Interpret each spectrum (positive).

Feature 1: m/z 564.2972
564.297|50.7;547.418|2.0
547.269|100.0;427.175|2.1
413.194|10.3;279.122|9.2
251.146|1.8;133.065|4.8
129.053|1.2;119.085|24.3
Best ion formula, uncertain: C33H42NO7+. Confidence 0.57. It comes off at 1.5 min.
Assigned peaks: 119.085 = C9H11+ | 133.065 = C9H9O+ | 279.122 = C15H19O5+ | 413.194 = C24H29O6+ | 547.269 = C33H39O7+ loss of NH3 | 564.297 = C33H42NO7+ precursor

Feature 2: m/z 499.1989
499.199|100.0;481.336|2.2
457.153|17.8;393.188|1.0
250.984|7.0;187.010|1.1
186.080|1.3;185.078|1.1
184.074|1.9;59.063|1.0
Best ion formula, uncertain: C22H38NaO7P2+. This ion alone may not settle the call. Confidence 0.73. It comes off at 1.6 min.
Assigned peaks: 184.074 = C9H12O4+• | 185.078 = C7H14NaO4+ | 250.984 = C5H10NaO6P2+ | 457.153 = C19H32NaO7P2+ loss of C3H6 | 499.199 = C22H38NaO7P2+ precursor

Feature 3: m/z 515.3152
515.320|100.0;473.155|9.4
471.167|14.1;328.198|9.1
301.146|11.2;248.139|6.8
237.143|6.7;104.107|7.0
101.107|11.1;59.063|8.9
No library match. No formula scored well. By mass alone: 104.107 C5H14NO+, 101.107 C5H13N2+. It comes off at 1.5 min.

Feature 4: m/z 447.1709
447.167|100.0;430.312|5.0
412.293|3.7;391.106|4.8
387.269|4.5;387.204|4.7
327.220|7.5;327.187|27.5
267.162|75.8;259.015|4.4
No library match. Candidate ion formulas, none certain: C21H27N4O5S+ 0.08. It comes off at 1.4 min.

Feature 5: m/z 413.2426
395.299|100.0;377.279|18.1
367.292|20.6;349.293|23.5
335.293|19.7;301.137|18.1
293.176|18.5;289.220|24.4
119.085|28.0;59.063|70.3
Best ion formula, uncertain: C24H33N2O4+. This ion alone may not settle the call. It comes off at 1.5 min.

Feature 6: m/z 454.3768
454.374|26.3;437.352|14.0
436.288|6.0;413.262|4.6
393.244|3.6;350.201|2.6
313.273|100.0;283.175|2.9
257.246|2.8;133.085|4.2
Best ion formula, uncertain: C23H52NO7+. This spectrum alone may not be enough to confirm it. It comes off at 1.5 min.

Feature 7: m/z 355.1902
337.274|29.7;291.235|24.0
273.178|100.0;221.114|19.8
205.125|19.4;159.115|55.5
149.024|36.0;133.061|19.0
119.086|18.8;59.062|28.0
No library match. No formula scored well. By mass alone: 119.086 C9H11+. It comes off at 1.5 min.

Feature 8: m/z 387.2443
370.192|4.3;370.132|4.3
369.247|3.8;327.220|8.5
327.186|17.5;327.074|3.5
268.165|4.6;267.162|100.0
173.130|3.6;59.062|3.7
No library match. Candidate ion formulas, none certain: C26H31N2O+ 0.61. If right, neutral C26H30N2O, [M+H]+. It comes off at 1.5 min.

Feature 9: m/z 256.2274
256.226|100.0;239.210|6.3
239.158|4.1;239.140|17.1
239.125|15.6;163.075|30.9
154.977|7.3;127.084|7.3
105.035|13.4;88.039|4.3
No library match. No formula scored well. By mass alone: 88.039 C3H6NO2+. It comes off at 1.5 min.

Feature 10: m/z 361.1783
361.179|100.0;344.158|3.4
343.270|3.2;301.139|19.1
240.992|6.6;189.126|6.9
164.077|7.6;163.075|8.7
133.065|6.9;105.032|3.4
Ion formula C22H26NaO3+; adduct and structure open. This ion alone may not settle the call. It comes off at 1.5 min.

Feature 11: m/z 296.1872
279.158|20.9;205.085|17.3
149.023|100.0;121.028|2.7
Likely Dibutyl phthalate, CCCCOC(=O)c1ccccc1C(=O)OCCCC or a close isomer (C16H22O4, [M+NH4]+). Likely class: Benzene and substituted derivatives. Confidence 0.90. It comes off at 1.5 min.
Chance of each structure for C16H22O4 [M+NH4]+: Dibutyl phthalate, CCCCOC(=O)c1ccccc1C(=O)OCCCC (0.45) | Diisobutyl phthalate, CC(C)COC(=O)c1ccccc1C(=O)OCC(C)C (0.03) | something else (0.52)
Assigned peaks: 149.023 = C8H5O3+ | 279.158 = C16H23O4+ loss of NH3

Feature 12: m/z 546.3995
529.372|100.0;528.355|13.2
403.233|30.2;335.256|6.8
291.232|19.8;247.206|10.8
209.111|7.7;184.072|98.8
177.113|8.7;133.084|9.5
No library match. No formula scored well. Mass differences fit NH3 to 529.372. It comes off at 1.4 min.

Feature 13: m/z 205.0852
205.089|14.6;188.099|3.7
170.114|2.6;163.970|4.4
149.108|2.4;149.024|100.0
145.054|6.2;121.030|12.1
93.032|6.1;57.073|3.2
Likely Monobutyl phthalate, CCCCOC(=O)c1ccccc1C(=O)O or a close isomer (C12H14O4, [M+H-H2O]+). Likely class: Benzene and substituted derivatives. Confidence 0.80. It comes off at 1.6 min.
Chance of each structure for C12H14O4 [M+H-H2O]+: Monobutyl phthalate, CCCCOC(=O)c1ccccc1C(=O)O (0.38) | something else (0.62)
Assigned peaks: 149.024 = C8H5O3+ loss of C4H8

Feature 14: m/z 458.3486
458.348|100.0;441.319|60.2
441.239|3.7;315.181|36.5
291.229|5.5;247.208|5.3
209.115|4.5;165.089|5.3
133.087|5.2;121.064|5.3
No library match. No formula scored well. Mass differences fit NH3 to 441.319. It comes off at 1.5 min.

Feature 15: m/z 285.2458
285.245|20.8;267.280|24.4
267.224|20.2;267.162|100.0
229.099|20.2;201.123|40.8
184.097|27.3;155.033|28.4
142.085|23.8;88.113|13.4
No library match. No formula scored well. It comes off at 1.5 min.

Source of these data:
Study design: Macrophages from wild type and RAGE knockout mice were left untreated or exposed to BSA control, palmitate plus oleate, or conditioned media from adipocytes treated with BSA or palmitate plus oleate. The study examines how fatty acids and genotype affect macrophage lipid levels, with 4 replicates per group.
Sample: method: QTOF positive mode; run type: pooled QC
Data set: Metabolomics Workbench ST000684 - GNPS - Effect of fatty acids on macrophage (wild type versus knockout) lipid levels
